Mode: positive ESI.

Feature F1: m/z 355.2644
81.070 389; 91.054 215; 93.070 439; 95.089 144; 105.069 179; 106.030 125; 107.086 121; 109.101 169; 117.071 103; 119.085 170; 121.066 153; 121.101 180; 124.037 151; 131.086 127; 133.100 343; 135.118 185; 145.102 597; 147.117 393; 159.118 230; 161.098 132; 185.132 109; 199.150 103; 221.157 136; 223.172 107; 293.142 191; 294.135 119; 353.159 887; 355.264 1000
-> Main product ions: 147.117 C11H15+, 145.102 C11H13+, 93.070 C7H9+. Tentative composition C24H35O2+. Retention time: 3.0 min.

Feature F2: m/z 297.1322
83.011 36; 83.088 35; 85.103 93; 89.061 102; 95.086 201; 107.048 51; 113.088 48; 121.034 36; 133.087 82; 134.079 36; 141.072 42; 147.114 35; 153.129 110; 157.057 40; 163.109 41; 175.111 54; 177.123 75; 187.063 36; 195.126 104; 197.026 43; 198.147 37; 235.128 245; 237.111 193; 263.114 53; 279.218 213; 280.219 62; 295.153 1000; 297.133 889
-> Precursor loses C2H4O2 to 237.111. Composition C13H22NaO6+; not identified further. This scan alone may not settle the call. Retention time: 3.1 min.

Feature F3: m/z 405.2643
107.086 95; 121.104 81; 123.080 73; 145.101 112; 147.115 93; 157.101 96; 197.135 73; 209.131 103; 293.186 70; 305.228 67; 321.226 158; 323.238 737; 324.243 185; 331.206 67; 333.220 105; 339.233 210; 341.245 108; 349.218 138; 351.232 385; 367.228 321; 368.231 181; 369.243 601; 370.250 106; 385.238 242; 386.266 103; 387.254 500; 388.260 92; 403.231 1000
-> Precursor loses H2O to 387.254, 2 H2O to 369.243, 3 H2O to 351.232. Assigned ions: 387.254 C24H35O4+, 369.243 C24H33O3+, 351.232 C24H31O2+, 339.233 C23H31O2+, 323.238 C23H31O+, 145.101 C11H13+. Likely formula C24H36O5 ([M+H]+, ion C24H37O5+). Class: Steroids and steroid derivatives. Retention time: 3.0 min.
Candidates for C24H36O5 [M+H]+, with the chance of each: 7beta-hydroxy-3,12-dioxo-5beta-cholan-24-oate, CC(CCC(=O)O)C1CCC2C3C(O)CC4CC(=O)CCC4(C)C3CC(=O)C12C 0.16; something else 0.84

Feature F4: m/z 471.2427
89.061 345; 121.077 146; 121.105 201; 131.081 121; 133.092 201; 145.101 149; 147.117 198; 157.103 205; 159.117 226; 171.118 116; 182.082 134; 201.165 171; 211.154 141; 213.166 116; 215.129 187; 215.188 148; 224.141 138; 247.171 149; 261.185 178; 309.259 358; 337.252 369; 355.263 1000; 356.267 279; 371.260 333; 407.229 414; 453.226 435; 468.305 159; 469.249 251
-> Precursor loses CH2O2 + H2O to 407.229. Peaks explained: 407.229 C23H35O4S+, 309.259 C23H33+. Tentative composition C24H39O7S+. Retention time: 2.9 min.

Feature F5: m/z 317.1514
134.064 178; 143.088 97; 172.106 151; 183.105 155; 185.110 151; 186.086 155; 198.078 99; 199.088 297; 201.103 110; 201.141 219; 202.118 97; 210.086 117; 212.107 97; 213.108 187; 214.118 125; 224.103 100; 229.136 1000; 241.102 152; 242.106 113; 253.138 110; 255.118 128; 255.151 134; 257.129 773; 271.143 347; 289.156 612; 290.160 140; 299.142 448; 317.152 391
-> Precursor loses H2O to 299.142, CO to 289.156, C2H4O2 to 257.129, C5H8O4 to 185.110. Fragments: 289.156 C16H21N2O3+, 257.129 C15H17N2O2+, 229.136 C14H17N2O+. Likely formula C17H20N2O4 ([M+H]+, ion C17H21N2O4+). Retention time: 3.0 min.

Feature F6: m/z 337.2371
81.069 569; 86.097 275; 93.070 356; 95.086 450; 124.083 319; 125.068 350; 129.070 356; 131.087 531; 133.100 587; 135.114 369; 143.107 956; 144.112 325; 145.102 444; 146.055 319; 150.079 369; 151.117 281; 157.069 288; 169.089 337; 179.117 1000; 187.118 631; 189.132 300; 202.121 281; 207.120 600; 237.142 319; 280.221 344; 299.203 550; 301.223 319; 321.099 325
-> By mass alone: 145.102 C11H13+, 131.087 C10H11+, 95.086 C7H11+. No formula scored well. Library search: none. Retention time: 2.9 min.

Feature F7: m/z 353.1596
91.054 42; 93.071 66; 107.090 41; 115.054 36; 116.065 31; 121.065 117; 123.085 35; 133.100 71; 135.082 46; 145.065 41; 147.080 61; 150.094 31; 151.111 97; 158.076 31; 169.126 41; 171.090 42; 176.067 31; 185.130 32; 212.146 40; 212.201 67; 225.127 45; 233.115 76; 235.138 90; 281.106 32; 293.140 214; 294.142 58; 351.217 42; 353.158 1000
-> Precursor loses C2H4O2 to 293.140. Tentative composition C18H25O7+. This scan alone may not settle the call. Retention time: 3.0 min.

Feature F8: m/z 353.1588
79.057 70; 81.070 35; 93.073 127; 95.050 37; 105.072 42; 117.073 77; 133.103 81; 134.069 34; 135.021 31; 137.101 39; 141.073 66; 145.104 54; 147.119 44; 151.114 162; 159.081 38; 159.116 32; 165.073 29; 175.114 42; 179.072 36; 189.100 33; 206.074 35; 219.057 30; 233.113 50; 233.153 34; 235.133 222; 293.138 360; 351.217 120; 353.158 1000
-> Precursor loses C2H4O2 to 293.138. Main product ions: 159.081 C11H11O+, 151.114 C10H15O+. Tentative composition C16H26NaO7+. Retention time: 3.0 min.

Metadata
Sample origin: Homo sapiens
MS platform: maXis
Preparation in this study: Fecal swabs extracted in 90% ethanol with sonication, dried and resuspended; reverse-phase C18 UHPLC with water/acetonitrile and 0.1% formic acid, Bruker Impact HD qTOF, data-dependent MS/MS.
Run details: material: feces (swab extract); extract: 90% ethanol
Title: AMG 500 09202016
